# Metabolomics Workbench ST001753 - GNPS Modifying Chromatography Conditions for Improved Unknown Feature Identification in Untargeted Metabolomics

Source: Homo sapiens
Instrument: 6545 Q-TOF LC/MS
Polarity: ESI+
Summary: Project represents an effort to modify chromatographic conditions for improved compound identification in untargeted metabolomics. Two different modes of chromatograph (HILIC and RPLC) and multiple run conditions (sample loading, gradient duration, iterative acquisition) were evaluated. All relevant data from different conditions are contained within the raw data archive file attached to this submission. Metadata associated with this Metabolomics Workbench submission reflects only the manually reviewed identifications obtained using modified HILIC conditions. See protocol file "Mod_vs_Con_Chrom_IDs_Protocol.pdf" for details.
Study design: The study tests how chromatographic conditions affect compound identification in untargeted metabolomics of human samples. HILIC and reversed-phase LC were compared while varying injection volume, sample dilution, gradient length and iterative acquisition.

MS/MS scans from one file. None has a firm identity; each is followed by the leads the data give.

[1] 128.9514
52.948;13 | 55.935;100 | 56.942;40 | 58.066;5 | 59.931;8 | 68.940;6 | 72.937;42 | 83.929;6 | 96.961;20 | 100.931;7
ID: Reads as inorganic or metal-containing ion.

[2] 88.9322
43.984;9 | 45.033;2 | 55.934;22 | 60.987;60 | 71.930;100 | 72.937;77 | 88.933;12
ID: Reads as inorganic or metal-containing ion.

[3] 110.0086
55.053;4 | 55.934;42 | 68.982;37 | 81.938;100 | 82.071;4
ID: Reads as inorganic or metal-containing ion.

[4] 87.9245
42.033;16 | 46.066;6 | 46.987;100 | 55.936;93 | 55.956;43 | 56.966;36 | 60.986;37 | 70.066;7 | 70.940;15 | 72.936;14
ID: Reads as inorganic or metal-containing ion.

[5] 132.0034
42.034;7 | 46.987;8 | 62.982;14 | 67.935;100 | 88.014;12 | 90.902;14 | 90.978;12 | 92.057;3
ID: Reads as inorganic or metal-containing ion.

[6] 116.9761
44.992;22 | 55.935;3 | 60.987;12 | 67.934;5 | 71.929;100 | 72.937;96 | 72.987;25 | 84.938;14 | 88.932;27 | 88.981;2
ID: Reads as inorganic or metal-containing ion.

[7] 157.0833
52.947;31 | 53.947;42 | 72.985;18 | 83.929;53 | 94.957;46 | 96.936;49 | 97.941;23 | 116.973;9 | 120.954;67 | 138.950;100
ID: Reads as inorganic or metal-containing ion.

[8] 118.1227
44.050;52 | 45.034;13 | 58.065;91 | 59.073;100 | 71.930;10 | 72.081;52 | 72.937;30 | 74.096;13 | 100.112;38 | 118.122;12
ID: Precursor loses H2O to 100.112, C2H6O to 72.081. [M+H]+ of C6H15NO; best candidate, uncertain: N,N-Diethylethanolamine, CCN(CC)CCO. The call may need more than this one scan.
Structure candidates for C6H15NO [M+H]+, most likely first: 56% N,N-Diethylethanolamine, CCN(CC)CCO; 44% other

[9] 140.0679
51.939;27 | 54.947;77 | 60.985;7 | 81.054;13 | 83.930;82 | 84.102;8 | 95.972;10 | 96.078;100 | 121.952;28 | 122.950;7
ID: Precursor loses CO2 to 96.078. Ion formula probably C5H11NNaO2+. The call may need more than this one scan. Much of the strong signal is not assigned to this ion.

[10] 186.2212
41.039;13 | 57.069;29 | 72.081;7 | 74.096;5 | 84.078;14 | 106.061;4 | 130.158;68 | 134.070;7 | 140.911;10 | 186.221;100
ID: Precursor loses C4H8 to 130.158. Ion formula probably C12H28N+. The call may need more than this one scan.

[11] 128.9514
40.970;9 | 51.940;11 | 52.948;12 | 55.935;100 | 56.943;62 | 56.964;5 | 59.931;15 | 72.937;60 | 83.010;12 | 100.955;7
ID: Reads as inorganic or metal-containing ion.

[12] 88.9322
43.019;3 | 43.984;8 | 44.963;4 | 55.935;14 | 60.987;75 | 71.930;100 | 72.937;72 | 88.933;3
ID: Reads as inorganic or metal-containing ion.

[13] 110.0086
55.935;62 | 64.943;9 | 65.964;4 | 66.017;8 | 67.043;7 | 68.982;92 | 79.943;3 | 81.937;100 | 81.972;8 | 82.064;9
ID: Reads as inorganic or metal-containing ion.

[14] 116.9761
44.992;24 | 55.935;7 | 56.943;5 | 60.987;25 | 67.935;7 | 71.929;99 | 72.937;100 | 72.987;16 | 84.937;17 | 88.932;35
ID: Reads as inorganic or metal-containing ion.

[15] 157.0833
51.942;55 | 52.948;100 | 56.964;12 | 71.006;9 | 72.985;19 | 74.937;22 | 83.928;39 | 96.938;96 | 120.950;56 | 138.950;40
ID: Reads as inorganic or metal-containing ion.

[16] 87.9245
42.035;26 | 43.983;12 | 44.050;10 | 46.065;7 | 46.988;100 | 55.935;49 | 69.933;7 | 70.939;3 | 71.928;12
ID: Reads as inorganic or metal-containing ion.

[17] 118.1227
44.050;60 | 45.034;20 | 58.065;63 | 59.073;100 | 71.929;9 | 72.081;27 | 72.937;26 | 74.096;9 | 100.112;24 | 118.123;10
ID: Precursor loses H2O to 100.112, C2H6O to 72.081. Assigned ions: 100.112 C6H14N+, 74.096 C4H12N+, 72.081 C4H10N+, 58.065 C3H8N+, 45.034 C2H5O+, 44.050 C2H6N+. Likely N,N-Diethylethanolamine, CCN(CC)CCO (C6H15NO, [M+H]+). Class: Organonitrogen compounds.
Structure candidates for C6H15NO [M+H]+, most likely first: 79% N,N-Diethylethanolamine, CCN(CC)CCO; 21% other

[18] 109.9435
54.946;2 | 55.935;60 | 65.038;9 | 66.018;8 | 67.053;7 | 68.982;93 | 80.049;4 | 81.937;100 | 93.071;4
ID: Reads as inorganic or metal-containing ion.

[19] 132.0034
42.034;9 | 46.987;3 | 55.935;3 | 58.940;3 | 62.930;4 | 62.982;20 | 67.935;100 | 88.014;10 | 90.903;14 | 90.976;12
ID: Reads as inorganic or metal-containing ion.

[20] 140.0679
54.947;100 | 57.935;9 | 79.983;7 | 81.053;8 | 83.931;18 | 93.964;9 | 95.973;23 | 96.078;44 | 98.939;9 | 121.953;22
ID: Precursor loses CO2 to 96.078. Ion formula probably C5H11NNaO2+. The call may need more than this one scan. Much of the strong signal is not assigned to this ion.

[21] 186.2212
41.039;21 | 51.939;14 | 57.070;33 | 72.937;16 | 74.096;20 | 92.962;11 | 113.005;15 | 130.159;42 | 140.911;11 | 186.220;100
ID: Precursor loses C4H8 to 130.159. Ion formula probably C12H28N+. The call may need more than this one scan.

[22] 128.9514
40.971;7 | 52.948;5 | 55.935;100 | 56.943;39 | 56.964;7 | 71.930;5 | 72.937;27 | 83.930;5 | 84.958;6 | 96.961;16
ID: Reads as inorganic or metal-containing ion.

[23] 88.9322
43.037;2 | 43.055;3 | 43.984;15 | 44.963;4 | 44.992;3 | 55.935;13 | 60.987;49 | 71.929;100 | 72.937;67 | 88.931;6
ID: Reads as inorganic or metal-containing ion.

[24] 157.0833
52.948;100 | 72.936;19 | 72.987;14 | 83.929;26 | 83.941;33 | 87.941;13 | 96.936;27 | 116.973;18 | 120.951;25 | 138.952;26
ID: Reads as inorganic or metal-containing ion.

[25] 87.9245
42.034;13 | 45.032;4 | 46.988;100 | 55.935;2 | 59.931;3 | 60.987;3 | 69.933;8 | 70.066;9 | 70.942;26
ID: Reads as inorganic or metal-containing ion.

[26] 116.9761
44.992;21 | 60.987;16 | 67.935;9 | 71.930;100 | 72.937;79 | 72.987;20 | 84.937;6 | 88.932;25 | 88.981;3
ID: Reads as inorganic or metal-containing ion.

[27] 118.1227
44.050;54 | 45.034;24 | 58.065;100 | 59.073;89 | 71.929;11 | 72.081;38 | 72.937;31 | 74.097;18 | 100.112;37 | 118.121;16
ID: Precursor loses H2O to 100.112, C2H6O to 72.081. Peaks explained: 100.112 C6H14N+, 72.081 C4H10N+, 58.065 C3H8N+, 44.050 C2H6N+. Likely N,N-Diethylethanolamine, CCN(CC)CCO (C6H15NO, [M+H]+). Class: Organonitrogen compounds.
Structure candidates for C6H15NO [M+H]+, most likely first: 78% N,N-Diethylethanolamine, CCN(CC)CCO; 22% other

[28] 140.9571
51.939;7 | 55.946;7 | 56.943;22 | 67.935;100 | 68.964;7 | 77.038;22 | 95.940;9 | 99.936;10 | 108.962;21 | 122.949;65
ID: Reads as inorganic or metal-containing ion.

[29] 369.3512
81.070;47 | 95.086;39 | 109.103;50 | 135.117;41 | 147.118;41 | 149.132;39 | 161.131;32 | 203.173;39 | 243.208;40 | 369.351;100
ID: Assigned ions: 135.117 C10H15+, 81.070 C6H9+. Ion formula C27H45+; adduct and structure open.

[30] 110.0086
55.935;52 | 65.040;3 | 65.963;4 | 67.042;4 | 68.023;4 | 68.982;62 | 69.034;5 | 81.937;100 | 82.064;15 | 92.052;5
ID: Reads as inorganic or metal-containing ion.

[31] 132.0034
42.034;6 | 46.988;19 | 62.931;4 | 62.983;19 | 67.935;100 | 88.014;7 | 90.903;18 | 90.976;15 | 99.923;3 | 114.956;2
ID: Reads as inorganic or metal-containing ion.

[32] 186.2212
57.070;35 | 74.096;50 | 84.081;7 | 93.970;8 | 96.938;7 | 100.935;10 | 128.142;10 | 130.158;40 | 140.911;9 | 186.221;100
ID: Precursor loses C4H8 to 130.158. Ion formula probably C12H28N+. The call may need more than this one scan.

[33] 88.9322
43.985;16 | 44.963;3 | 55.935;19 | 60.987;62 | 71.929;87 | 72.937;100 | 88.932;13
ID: Reads as inorganic or metal-containing ion.

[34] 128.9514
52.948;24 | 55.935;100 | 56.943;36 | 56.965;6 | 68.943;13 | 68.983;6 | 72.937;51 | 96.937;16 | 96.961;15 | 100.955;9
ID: Reads as inorganic or metal-containing ion.
